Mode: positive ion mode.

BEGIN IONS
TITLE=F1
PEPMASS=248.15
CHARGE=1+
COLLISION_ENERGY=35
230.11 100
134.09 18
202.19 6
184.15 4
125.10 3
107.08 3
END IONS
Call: Ion formula probably C11H22NO5+. This spectrum alone may not be enough to confirm it. Confidence 0.81. Elutes at 176 s.

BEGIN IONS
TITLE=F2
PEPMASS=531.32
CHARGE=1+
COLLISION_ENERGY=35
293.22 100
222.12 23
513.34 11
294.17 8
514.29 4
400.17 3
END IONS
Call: Ion formula probably C28H43N4O6+. This spectrum alone may not be enough to confirm it. Confidence 0.81. Elutes at 171 s.
Ranked candidates for C28H42N4O6 [M+H]+: Kukoamine A, O=C(CCc1ccc(O)c(O)c1)NCCCNCCCCNCCCNC(=O)CCc1ccc(O)c(O)c1: 52%; Kukoamine B, NCCCN(CCCCNCCCNC(=O)CCc1ccc(O)c(O)c1)C(=O)CCc1ccc(O)c(O)c1: 15%; none of these: 33%

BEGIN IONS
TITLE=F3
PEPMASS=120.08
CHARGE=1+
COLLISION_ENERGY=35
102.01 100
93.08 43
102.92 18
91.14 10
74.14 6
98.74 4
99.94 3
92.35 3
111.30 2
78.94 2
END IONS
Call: Ion formula probably C8H10N+. This spectrum alone may not be enough to confirm it. Elutes at 163 s.

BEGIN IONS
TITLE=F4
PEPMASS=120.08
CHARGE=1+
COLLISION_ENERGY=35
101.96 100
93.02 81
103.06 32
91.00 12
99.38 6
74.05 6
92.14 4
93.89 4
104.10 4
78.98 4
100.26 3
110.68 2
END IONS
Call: Ion formula probably C8H10N+. This spectrum alone may not be enough to confirm it. Elutes at 161 s.

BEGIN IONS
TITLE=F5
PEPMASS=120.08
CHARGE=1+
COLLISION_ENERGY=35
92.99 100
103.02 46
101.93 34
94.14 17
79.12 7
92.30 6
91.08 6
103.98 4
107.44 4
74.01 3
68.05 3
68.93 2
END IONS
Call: Ion formula probably C8H10N+. This spectrum alone may not be enough to confirm it. Elutes at 156 s.

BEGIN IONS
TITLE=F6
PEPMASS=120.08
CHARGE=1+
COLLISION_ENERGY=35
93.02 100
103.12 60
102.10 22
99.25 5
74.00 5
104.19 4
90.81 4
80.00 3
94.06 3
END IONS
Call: Ion formula probably C8H10N+. This spectrum alone may not be enough to confirm it. Elutes at 155 s.

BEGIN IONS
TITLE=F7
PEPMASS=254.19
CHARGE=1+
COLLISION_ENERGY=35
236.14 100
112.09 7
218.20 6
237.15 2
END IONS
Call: Ion formula probably C13H24N3O2+. This spectrum alone may not be enough to confirm it. Elutes at 206 s.

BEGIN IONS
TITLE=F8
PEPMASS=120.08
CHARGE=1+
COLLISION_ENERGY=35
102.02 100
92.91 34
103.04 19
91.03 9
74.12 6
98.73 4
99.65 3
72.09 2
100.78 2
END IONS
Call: Ion formula probably C8H10N+. This spectrum alone may not be enough to confirm it. Elutes at 165 s.

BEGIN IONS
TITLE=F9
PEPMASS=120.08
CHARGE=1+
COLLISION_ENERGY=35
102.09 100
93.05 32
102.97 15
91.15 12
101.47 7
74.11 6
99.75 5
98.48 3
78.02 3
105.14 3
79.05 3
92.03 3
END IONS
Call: Ion formula probably C8H10N+. This spectrum alone may not be enough to confirm it. Elutes at 166 s.

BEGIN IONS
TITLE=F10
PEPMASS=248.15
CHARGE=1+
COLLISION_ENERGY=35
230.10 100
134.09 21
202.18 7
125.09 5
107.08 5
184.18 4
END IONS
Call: Ion formula probably C11H22NO5+. This spectrum alone may not be enough to confirm it. Elutes at 177 s.

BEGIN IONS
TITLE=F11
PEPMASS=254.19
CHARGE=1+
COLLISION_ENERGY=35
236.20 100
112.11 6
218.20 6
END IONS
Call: Ion formula probably C13H24N3O2+. This spectrum alone may not be enough to confirm it. Elutes at 207 s.

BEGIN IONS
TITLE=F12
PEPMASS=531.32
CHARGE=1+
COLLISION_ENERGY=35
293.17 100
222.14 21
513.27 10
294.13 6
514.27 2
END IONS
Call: Ion formula probably C28H43N4O6+. This spectrum alone may not be enough to confirm it. Confidence 0.80. Elutes at 205 s.
Ranked candidates for C28H42N4O6 [M+H]+: Kukoamine A, O=C(CCc1ccc(O)c(O)c1)NCCCNCCCCNCCCNC(=O)CCc1ccc(O)c(O)c1: 52%; Kukoamine B, NCCCN(CCCCNCCCNC(=O)CCc1ccc(O)c(O)c1)C(=O)CCc1ccc(O)c(O)c1: 15%; none of these: 33%

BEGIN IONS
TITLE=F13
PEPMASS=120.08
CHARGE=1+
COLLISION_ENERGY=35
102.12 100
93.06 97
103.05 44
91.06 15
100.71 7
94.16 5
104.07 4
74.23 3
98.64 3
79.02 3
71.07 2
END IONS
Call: Ion formula probably C8H10N+. This spectrum alone may not be enough to confirm it. Elutes at 160 s.

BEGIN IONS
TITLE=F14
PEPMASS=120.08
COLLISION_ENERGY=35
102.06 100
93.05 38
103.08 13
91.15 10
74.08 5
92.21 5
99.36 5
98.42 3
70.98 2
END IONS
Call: Ion formula probably C8H10N+. This spectrum alone may not be enough to confirm it. Elutes at 167 s.

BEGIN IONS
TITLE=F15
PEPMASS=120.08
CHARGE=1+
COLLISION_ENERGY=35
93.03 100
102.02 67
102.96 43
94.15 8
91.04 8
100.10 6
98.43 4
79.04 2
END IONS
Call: Ion formula probably C8H10N+. This spectrum alone may not be enough to confirm it. Elutes at 159 s.

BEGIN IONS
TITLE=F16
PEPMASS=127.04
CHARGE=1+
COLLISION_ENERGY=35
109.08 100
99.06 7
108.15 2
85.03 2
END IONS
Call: Ion formula probably C6H7O3+. This spectrum alone may not be enough to confirm it. Elutes at 163 s.

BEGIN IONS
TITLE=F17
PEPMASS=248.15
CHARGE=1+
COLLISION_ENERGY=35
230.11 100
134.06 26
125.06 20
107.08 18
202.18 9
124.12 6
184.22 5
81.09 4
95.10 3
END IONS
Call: Ion formula probably C11H22NO5+. This spectrum alone may not be enough to confirm it. Confidence 0.81. Elutes at 180 s.

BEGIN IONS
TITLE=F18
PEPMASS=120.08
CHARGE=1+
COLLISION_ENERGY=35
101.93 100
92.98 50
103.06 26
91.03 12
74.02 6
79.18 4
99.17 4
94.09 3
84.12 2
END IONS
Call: Ion formula probably C8H10N+. This spectrum alone may not be enough to confirm it. Elutes at 164 s.

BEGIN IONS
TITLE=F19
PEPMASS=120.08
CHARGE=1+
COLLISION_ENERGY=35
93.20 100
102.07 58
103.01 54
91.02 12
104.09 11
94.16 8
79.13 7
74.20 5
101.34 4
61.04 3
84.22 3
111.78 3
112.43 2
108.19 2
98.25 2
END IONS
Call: Ion formula probably C8H10N+. This spectrum alone may not be enough to confirm it. Elutes at 157 s.

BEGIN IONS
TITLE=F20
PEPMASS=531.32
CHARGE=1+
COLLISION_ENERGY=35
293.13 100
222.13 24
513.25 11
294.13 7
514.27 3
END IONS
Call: Ion formula probably C28H43N4O6+. This spectrum alone may not be enough to confirm it. Elutes at 203 s.

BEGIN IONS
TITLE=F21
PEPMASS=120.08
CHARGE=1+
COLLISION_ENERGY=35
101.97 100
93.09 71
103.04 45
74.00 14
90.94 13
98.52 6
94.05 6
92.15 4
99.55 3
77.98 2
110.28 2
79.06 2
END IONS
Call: Ion formula probably C8H10N+. This spectrum alone may not be enough to confirm it. Elutes at 162 s.

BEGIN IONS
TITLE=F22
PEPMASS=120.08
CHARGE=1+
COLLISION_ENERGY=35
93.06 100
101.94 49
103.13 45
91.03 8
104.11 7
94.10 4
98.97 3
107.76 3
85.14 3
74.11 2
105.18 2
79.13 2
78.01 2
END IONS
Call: Ion formula probably C8H10N+. This spectrum alone may not be enough to confirm it. Confidence 0.84. Elutes at 158 s.

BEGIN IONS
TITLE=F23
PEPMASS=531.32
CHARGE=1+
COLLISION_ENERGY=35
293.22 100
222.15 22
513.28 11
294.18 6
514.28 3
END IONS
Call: Ion formula probably C28H43N4O6+. This spectrum alone may not be enough to confirm it. Confidence 0.79. Elutes at 206 s.
Ranked candidates for C28H42N4O6 [M+H]+: Kukoamine A, O=C(CCc1ccc(O)c(O)c1)NCCCNCCCCNCCCNC(=O)CCc1ccc(O)c(O)c1: 52%; Kukoamine B, NCCCN(CCCCNCCCNC(=O)CCc1ccc(O)c(O)c1)C(=O)CCc1ccc(O)c(O)c1: 15%; none of these: 33%

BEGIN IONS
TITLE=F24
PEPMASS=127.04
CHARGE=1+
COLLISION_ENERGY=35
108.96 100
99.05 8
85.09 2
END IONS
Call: Ion formula probably C6H7O3+. This spectrum alone may not be enough to confirm it. Elutes at 164 s.

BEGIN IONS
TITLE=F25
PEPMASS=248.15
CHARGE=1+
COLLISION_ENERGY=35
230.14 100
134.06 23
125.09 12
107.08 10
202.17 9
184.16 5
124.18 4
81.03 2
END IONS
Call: Ion formula probably C11H22NO5+. This spectrum alone may not be enough to confirm it. Elutes at 179 s.

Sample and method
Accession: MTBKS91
